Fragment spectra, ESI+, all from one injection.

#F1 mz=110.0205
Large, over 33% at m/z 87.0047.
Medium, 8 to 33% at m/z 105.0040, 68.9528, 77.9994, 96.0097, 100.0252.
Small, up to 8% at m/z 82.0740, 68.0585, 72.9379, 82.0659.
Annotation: Likely magnesium adduct ion: MgC2H4N3O+. (p = 0.92). Eluted at 3.5 min.

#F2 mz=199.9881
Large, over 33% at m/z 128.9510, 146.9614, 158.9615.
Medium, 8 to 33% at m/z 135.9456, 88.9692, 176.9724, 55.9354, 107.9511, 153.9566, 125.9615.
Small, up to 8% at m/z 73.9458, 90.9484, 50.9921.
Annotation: Reads as inorganic or metal-containing ion. (p = 0.80). Eluted at 3.1 min.

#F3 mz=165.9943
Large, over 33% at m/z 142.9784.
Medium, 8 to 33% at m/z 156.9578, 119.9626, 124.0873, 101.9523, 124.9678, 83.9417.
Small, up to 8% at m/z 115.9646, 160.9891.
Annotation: Reads as inorganic or metal-containing ion. (p = 0.80). Eluted at 2.4 min.

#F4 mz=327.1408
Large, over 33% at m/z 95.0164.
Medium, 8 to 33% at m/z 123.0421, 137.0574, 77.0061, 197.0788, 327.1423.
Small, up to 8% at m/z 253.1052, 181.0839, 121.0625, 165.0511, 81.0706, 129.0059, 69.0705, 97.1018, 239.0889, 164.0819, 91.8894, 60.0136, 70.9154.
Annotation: Tentative composition C14H24NaO7+. The call may need more than this one scan. Eluted at 3.9 min.

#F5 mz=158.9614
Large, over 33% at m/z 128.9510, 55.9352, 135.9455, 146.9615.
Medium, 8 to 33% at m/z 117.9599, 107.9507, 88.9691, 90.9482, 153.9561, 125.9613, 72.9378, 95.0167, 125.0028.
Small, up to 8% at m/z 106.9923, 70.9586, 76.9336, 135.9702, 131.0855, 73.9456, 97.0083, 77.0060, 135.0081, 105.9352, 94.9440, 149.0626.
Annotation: Reads as inorganic or metal-containing ion. (p = 0.80). Eluted at 4.1 min.

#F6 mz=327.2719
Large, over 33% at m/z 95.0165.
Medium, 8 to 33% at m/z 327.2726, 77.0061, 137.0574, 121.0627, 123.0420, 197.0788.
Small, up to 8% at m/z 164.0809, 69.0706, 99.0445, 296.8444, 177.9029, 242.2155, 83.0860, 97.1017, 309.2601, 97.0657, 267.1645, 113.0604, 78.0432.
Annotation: By mass alone: 99.0445 C5H7O2+, 69.0706 C5H9+. Eluted at 4.2 min.

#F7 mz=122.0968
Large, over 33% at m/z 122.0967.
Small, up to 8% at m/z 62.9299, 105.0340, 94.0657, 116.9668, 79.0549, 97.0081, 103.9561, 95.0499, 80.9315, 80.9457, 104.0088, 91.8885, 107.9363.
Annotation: Tentative composition C8H12N+. The call may need more than this one scan. Eluted at 2.4 min.

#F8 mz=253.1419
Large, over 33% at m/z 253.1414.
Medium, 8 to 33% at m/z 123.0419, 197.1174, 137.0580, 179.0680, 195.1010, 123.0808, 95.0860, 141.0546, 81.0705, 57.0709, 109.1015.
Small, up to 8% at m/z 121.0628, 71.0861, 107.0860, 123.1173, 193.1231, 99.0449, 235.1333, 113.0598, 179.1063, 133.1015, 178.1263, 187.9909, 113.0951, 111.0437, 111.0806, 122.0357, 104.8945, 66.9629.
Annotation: Losses from the precursor: H2O to 235.1333. By mass alone: 133.1015 C10H13+, 123.1173 C9H15+, 123.0808 C8H11O+, 111.0806 C7H11O+, 109.1015 C8H13+, 99.0449 C5H7O2+, 95.0860 C7H11+, 81.0705 C6H9+, 71.0861 C5H11+. Tentative formulas, best first: C12H22NaO4+ (score 0.08, explains 82%). Eluted at 4.0 min.

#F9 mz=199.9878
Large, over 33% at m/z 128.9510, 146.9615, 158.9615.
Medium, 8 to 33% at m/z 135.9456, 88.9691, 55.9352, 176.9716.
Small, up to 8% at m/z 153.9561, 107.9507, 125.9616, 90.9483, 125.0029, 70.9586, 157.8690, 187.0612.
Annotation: Reads as inorganic or metal-containing ion. (p = 0.80). Eluted at 2.7 min.

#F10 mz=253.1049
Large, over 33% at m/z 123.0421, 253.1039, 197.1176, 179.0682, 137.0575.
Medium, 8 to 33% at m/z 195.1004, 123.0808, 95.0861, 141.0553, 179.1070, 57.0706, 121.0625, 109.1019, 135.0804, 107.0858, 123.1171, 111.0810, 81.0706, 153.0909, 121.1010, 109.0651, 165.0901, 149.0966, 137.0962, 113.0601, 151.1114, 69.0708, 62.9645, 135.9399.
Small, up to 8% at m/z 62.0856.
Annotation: Losses from the precursor: C5H8O4 to 121.0625. By mass alone: 141.0553 C7H9O3+, 123.1171 C9H15+, 123.0808 C8H11O+, 121.1010 C9H13+, 113.0601 C6H9O2+, 111.0810 C7H11O+, 109.1019 C8H13+, 109.0651 C7H9O+, 107.0858 C8H11+, 95.0861 C7H11+, 81.0706 C6H9+, 69.0708 C5H9+, 57.0706 C4H9+. Tentative formulas, best first: C11H18NaO5+ (score 0.12, explains 100%). Eluted at 3.9 min.

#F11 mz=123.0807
Large, over 33% at m/z 123.0808 [precursor].
Medium, 8 to 33% at m/z 100.0248, 81.0705 [C6H9+], 95.0861 [C7H11+], 79.0550 [C6H7+].
Small, up to 8% at m/z 95.0498 [C6H7O+], 67.0551 [C5H7+], 82.0145, 118.0353, 105.0341, 93.0706 [C7H9+], 105.0705 [C8H9+], 108.0570, 54.0215, 62.9170, 88.9353.
Annotation: Likely formula C8H10O ([M+H]+, ion C8H11O+). (p = 0.95). Eluted at 3.0 min.
Chance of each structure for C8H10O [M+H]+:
  4-Ethylphenol, CCc1ccc(O)cc1 13%
  1-Phenylethanol, CC(O)c1ccccc1 7%
  2-Ethylphenol, CCc1ccccc1O 4%
  2-Methylbenzyl alcohol, Cc1ccccc1CO 3%
  other 73%

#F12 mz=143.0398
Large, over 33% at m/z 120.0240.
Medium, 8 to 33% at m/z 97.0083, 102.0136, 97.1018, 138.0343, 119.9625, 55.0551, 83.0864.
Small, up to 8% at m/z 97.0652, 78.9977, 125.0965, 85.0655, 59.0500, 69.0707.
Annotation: By mass alone: 97.0652 C6H9O+, 55.0551 C4H7+. Eluted at 2.6 min.

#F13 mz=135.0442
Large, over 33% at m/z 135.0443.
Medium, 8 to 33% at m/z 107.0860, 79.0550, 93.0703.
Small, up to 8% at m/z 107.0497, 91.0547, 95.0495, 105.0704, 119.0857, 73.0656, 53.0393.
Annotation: Ion formula C8H7O2+; adduct and structure open. Eluted at 2.5 min.

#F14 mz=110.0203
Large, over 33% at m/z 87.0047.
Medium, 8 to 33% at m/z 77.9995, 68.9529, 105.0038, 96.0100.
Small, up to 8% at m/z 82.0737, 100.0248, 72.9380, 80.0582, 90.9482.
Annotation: Likely magnesium adduct ion: MgC2H4N3O+. (p = 0.92). Eluted at 4.0 min.

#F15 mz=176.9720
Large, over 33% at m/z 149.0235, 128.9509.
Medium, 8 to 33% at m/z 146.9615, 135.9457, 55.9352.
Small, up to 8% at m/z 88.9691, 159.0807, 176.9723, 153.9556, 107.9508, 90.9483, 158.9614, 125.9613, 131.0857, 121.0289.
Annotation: Reads as inorganic or metal-containing ion. (p = 0.80). Eluted at 2.0 min.

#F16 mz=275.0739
Large, over 33% at m/z 275.0740 [precursor].
Medium, 8 to 33% at m/z 245.0631 [C8H14NaO7+], 215.0534 [C7H12NaO6+].
Small, up to 8% at m/z 103.0396 [C4H7O3+], 143.9668, 119.8980, 143.9783, 55.0255.
Annotation: Tentative composition C9H16NaO8+. (p = 0.62). Eluted at 3.1 min.
Chance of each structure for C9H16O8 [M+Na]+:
  acetyloxymethoxymethoxymethoxymethoxymethyl acetate, CC(=O)OCOCOCOCOCOC(C)=O 28%
  other 72%

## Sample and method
Source given for the study: Homo sapiens
Mass spectrometer: Q Exactive
Preparation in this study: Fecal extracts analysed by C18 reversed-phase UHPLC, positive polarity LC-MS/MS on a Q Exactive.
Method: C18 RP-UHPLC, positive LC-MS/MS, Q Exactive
Dataset: SEED - Hyperbaric Follow-Up Nov 2020
